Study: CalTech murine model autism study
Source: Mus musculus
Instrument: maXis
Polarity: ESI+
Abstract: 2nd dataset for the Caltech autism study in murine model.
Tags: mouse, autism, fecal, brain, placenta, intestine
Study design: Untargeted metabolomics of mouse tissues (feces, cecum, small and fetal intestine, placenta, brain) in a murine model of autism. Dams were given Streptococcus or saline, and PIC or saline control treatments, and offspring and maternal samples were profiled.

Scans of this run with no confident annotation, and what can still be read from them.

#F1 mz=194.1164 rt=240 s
194.1177 <100> "precursor" | 190.0945 <4> | 180.0309 <5> | 179.0880 <5> | 170.9799 <7> | 167.0244 <8> | 154.9706 <6> | 152.9454 <5> | 135.0453 <8> | 132.9579 <9> | 121.0839 <8> | 120.0803 <81> "C8H10N+ loss of C3H6O2" | 89.0575 <5> | 76.9709 <5>
Tentative composition C11H16NO2+.

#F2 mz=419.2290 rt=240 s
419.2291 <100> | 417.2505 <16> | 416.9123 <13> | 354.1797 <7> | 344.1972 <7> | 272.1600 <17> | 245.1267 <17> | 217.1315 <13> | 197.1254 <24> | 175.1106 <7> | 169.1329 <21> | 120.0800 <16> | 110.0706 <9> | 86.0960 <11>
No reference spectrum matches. No confident formula. Low-mass fragments fit 169.1329 C9H17N2O+, 120.0800 C8H10N+, 110.0706 C5H8N3+, 86.0960 C5H12N+. Possible markers: 120.0800 (phenylalanine immonium), 110.0706 (histidine immonium), 86.0960 (leucine or isoleucine immonium).

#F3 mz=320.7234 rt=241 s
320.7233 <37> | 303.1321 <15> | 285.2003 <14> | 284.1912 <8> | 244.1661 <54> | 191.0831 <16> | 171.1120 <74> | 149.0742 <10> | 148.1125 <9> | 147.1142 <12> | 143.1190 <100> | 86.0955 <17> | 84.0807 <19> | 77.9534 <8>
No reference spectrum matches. No confident formula. Low-mass fragments fit 86.0955 C5H12N+, 84.0807 C5H10N+. Possible markers: 86.0955 (leucine or isoleucine immonium), 84.0807 (lysine or pipecolate immonium).

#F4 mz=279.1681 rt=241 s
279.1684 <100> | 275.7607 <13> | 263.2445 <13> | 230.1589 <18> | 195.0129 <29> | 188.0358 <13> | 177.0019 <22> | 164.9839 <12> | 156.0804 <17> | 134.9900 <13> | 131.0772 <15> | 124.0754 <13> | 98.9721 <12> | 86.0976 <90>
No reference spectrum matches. No confident formula. Low-mass fragments fit 124.0754 C7H10NO+.

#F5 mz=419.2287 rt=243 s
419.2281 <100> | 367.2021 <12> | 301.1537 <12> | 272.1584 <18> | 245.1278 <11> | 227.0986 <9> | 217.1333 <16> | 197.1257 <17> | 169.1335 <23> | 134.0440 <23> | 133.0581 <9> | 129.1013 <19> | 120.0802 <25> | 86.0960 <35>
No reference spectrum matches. No confident formula. Low-mass fragments fit 129.1013 C6H13N2O+, 120.0802 C8H10N+, 86.0960 C5H12N+. Possible markers: 120.0802 (phenylalanine immonium), 86.0960 (leucine or isoleucine immonium).

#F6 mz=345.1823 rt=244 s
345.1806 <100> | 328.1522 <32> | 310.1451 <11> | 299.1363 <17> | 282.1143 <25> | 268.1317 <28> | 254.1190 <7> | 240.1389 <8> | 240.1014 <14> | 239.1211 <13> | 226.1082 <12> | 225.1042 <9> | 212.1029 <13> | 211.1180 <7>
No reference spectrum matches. No confident formula. Losses from the precursor: H2O + NH3 to 310.1451, C3H9NO2 to 254.1190.

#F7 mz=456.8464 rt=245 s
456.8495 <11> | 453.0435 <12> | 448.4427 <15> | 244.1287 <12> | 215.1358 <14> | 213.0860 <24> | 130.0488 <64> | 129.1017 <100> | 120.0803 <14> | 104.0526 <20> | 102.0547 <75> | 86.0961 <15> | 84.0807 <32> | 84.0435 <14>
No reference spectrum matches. No confident formula. Low-mass fragments fit 130.0488 C5H8NO3+, 129.1017 C6H13N2O+, 120.0803 C8H10N+, 102.0547 C4H8NO2+, 86.0961 C5H12N+, 84.0807 C5H10N+, 84.0435 C4H6NO+. Possible markers: 86.0961 (leucine or isoleucine immonium), 84.0807 (lysine or pipecolate immonium).

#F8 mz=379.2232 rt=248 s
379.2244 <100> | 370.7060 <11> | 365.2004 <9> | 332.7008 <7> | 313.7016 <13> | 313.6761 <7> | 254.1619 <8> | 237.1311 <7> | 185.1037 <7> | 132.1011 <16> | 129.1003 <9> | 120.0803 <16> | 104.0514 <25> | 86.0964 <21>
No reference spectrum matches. No confident formula. Low-mass fragments fit 132.1011 C6H14NO2+, 120.0803 C8H10N+, 86.0964 C5H12N+. Possible markers: 120.0803 (phenylalanine immonium), 86.0964 (leucine or isoleucine immonium).

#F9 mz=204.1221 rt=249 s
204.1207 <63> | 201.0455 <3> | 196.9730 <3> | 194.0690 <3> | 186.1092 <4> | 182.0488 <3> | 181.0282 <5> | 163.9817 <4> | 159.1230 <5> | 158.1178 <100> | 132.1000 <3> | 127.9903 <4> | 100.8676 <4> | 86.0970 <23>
The ion is C9H18NO4+. This scan alone may not settle the call.

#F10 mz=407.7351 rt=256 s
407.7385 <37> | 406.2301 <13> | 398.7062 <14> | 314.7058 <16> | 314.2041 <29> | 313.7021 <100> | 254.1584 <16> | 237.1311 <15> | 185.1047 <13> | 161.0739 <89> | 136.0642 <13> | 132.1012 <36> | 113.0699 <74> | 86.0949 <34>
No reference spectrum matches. No confident formula. Low-mass fragments fit 132.1012 C6H14NO2+, 113.0699 C5H9N2O+.

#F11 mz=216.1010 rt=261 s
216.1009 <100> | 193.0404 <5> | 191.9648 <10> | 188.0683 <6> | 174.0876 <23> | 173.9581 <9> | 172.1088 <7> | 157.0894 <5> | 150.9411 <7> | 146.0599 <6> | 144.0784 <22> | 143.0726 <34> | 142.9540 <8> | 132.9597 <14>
Ion C13H14NO2+, likely [M+H]+ of C13H13NO2; structure open.

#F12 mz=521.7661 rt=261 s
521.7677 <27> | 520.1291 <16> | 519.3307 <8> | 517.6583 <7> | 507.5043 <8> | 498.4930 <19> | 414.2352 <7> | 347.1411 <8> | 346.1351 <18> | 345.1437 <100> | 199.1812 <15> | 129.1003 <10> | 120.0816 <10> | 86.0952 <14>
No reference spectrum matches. No confident formula. Low-mass fragments fit 86.0952 C5H12N+.

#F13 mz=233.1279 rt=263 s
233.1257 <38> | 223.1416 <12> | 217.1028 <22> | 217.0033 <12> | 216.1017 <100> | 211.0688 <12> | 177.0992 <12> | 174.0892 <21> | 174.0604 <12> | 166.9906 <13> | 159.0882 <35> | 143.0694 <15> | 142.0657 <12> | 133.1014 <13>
The ion is C13H17N2O2+.

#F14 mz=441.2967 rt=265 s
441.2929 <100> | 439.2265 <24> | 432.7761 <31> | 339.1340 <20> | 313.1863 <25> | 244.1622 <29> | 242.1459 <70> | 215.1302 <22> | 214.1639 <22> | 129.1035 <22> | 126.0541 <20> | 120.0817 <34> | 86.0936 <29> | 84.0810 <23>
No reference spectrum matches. No confident formula. Low-mass fragments fit 126.0541 C6H8NO2+.

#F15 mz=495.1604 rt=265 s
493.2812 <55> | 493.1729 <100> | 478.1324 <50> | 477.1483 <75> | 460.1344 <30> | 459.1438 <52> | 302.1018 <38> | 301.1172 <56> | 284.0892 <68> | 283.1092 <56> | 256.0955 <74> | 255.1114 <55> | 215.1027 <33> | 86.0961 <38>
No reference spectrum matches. No confident formula. Losses from the precursor: NH3 to 478.1324, H2O to 477.1483. Low-mass fragments fit 86.0961 C5H12N+. Possible markers: 86.0961 (leucine or isoleucine immonium).

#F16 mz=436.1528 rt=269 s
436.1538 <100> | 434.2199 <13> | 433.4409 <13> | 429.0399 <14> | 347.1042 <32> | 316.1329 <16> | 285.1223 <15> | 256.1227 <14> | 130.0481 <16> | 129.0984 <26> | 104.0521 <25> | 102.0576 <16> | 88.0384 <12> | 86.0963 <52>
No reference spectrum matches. No confident formula. Low-mass fragments fit 88.0384 C3H6NO2+, 86.0963 C5H12N+. Possible markers: 86.0963 (leucine or isoleucine immonium).

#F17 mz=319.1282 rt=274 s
319.1299 <7> "precursor" | 303.1028 <6> | 302.1024 <39> | 301.1174 <100> "C16H17N2O4+ loss of H2O" | 284.1089 <10> | 283.1062 <65> "C16H15N2O3+ loss of 2 H2O" | 256.0952 <18> "C15H14NO3+ loss of CH5NO2" | 255.1121 <11> "C15H15N2O2+ loss of CH2O2 + H2O" | 242.0968 <7> | 241.0970 <41> | 240.0890 <8> | 229.0954 <6> "C13H13N2O2+ loss of C3H6O3" | 226.0723 <15> "C13H10N2O2+•" | 213.1020 <10> "C13H13N2O+ loss of C3H6O4"
Ion C16H19N2O5+, likely [M+H]+ of C16H18N2O5; structure open.

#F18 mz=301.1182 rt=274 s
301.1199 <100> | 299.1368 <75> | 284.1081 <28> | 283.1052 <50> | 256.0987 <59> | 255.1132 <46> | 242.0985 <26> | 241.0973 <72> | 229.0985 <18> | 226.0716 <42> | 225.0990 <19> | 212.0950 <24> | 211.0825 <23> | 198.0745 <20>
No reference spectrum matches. No confident formula. Losses from the precursor: C2H4O2 to 241.0973.

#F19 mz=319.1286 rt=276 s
303.1125 <9> | 302.0973 <32> | 301.1177 <100> "C16H17N2O4+ loss of H2O" | 300.1539 <9> | 284.1094 <10> | 283.1080 <89> | 256.0966 <7> | 241.0953 <39> "C14H13N2O2+ loss of C2H6O3" | 240.0870 <13> "C14H12N2O2+•" | 226.0689 <11> "C10H12NO5+ loss of C6H7N" | 225.0672 <7> | 213.0979 <11> "C10H15NO4+•" | 212.0841 <7> | 133.0837 <7>
Tentative composition C16H19N2O5+.

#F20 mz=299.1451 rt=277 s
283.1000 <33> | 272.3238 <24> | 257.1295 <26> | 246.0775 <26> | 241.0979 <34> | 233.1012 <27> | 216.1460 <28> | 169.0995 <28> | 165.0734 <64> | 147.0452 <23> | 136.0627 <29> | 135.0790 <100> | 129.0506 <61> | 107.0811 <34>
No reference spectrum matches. No confident formula. Low-mass fragments fit 169.0995 C13H13+, 107.0811 C3H11N2O2+.

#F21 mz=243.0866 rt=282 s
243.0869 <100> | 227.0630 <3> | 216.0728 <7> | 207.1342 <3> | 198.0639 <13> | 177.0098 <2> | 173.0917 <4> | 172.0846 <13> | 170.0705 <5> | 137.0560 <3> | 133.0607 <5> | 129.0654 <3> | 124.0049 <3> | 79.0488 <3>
The ion is C12H11N4O2+.

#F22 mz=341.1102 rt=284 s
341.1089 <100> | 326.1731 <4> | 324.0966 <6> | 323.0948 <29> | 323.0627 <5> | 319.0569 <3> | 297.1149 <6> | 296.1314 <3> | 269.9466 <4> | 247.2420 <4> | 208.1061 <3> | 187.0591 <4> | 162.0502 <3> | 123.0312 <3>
The ion is C16H18N2NaO5+. This ion alone may not settle the call.

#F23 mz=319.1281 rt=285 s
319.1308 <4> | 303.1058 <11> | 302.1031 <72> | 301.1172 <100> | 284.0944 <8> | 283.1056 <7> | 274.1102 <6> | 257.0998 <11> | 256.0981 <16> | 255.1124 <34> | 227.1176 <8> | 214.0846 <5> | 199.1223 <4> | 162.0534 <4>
Ion C16H19N2O5+, likely [M+H]+ of C16H18N2O5; structure open.

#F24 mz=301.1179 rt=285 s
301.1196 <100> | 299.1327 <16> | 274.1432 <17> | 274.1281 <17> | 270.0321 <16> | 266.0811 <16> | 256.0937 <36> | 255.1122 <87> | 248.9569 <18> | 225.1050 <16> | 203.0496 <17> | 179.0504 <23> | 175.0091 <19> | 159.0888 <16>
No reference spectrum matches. No confident formula. Losses from the precursor: CH2O2 to 255.1122.

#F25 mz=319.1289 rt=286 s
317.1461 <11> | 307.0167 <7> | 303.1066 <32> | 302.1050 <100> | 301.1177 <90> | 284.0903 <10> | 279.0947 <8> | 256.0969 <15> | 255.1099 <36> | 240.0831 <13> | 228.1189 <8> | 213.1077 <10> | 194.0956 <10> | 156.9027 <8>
The ion is C16H19N2O5+. This scan alone may not settle the call.

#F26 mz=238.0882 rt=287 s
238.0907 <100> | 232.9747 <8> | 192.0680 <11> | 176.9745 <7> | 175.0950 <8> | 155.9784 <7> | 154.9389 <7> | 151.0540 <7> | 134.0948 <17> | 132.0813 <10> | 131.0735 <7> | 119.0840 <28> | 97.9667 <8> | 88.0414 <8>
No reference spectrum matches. No confident formula.

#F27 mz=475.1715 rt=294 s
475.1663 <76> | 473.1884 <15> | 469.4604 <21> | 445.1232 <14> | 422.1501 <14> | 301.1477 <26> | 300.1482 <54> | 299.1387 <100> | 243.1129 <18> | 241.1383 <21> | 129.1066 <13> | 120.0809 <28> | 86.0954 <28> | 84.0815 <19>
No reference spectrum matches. No confident formula. Losses from the precursor: C6H8O6 to 299.1387. Low-mass fragments fit 86.0954 C5H12N+. Possible markers: 86.0954 (leucine or isoleucine immonium).

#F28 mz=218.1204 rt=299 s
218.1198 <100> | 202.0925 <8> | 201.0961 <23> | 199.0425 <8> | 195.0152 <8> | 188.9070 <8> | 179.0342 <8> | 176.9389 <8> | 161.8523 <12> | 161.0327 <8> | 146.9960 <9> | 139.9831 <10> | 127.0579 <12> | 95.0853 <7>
Tentative composition C10H20NO2S+. This scan alone may not settle the call.

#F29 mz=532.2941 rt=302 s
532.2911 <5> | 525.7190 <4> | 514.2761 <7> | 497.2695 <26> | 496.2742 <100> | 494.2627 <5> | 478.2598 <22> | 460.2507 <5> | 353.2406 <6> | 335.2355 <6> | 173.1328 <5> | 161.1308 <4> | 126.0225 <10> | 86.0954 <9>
The ion is C26H46NO8S+. This scan alone may not settle the call.
